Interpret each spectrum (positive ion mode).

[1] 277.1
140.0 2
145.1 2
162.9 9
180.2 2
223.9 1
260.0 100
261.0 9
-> Ion formula C11H21N2O6+; adduct and structure open. A better scan would help confirm this. It comes off at 1137 s. Energy setting: 35.

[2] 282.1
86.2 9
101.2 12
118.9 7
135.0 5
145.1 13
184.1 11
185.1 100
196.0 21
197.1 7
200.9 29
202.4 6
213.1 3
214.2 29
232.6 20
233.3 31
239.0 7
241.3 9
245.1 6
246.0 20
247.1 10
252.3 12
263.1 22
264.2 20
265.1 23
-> Best ion formula, uncertain: C11H17NNaO6+. Another ion of the same compound would help confirm this. It comes off at 1138 s. Energy setting: 35.

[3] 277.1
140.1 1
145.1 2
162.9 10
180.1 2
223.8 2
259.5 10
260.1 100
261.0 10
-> Ion formula C11H21N2O6+; adduct and structure open. A better scan would help confirm this. It comes off at 1142 s. Energy setting: 35.

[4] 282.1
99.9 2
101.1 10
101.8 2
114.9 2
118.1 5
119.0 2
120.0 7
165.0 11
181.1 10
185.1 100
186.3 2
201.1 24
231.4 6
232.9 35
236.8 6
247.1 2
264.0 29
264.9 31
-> Ion formula C11H17NNaO6+; adduct and structure open. Another ion of the same compound would help confirm this. It comes off at 1143 s. Energy setting: 35.

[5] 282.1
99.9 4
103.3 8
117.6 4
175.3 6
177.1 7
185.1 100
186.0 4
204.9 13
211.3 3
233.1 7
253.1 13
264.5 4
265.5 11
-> Best ion formula, uncertain: C11H17NNaO6+. Another ion of the same compound would help confirm this. It comes off at 1149 s. Energy setting: 35.

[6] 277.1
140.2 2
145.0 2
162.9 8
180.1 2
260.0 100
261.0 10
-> Ion formula C11H21N2O6+; adduct and structure open. A better scan would help confirm this. It comes off at 1153 s. Energy setting: 35.

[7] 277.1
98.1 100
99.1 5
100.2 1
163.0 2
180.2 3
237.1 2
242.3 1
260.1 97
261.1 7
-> Ion formula C11H21N2O6+; adduct and structure open. A better scan would help confirm this. It comes off at 1171 s. Energy setting: 35.

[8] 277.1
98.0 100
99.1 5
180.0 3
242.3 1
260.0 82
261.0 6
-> Ion formula C11H21N2O6+; adduct and structure open. A better scan would help confirm this. It comes off at 1176 s. Energy setting: 35.

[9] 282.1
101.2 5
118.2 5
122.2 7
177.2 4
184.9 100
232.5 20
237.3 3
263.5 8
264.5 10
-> Best ion formula, uncertain: C11H17NNaO6+. Another ion of the same compound would help confirm this. It comes off at 1177 s. Energy setting: 35.

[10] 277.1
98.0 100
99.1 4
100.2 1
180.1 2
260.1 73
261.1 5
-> Ion formula C11H21N2O6+; adduct and structure open. A better scan would help confirm this. It comes off at 1182 s. Energy setting: 35.

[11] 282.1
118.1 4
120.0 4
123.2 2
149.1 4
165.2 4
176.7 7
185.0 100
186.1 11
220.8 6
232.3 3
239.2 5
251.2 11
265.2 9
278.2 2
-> Best ion formula, uncertain: C11H17NNaO6+. Another ion of the same compound would help confirm this. It comes off at 1183 s. Energy setting: 35.

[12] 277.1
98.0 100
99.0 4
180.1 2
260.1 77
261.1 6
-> Ion formula C11H21N2O6+; adduct and structure open. A better scan would help confirm this. It comes off at 1187 s. Energy setting: 35.

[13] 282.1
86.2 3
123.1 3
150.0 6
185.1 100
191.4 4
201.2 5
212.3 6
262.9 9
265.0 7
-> Best ion formula, uncertain: C11H17NNaO6+. Another ion of the same compound would help confirm this. It comes off at 1188 s. Energy setting: 35.

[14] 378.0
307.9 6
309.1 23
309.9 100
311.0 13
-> Best ion formula, uncertain: C15H17Cl3N3O2+. What was isolated is the M+2 isotope of that ion. It comes off at 1308 s. Energy setting: 35.

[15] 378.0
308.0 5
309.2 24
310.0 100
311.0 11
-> Best ion formula, uncertain: C15H17Cl3N3O2+. What was isolated is the M+2 isotope of that ion. It comes off at 1326 s. Energy setting: 35.

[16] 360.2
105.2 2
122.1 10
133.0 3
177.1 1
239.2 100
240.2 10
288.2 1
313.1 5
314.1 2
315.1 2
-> Best ion formula, uncertain: C18H34NO6+. The call may need more than this one scan. It comes off at 1340 s. Energy setting: 35.

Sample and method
Organism listed for the study: Lotus japonicus
Acquired on: LTQ-FT (Thermo Fisher Scientific)
Sample: organism: Lotus japonicus; tissue: flower; ecotype: MG-20
Title: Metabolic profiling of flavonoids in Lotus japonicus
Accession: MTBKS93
